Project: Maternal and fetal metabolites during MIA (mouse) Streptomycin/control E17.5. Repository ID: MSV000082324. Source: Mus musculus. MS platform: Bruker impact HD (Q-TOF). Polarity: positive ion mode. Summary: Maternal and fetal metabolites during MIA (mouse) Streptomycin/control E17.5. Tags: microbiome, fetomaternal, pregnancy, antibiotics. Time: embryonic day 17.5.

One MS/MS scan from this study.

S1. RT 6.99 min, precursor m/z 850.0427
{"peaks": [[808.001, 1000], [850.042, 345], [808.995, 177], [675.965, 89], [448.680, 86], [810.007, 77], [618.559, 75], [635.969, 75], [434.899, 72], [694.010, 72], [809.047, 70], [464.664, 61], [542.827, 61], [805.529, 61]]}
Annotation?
Precursor loses C3H6 to 808.001.
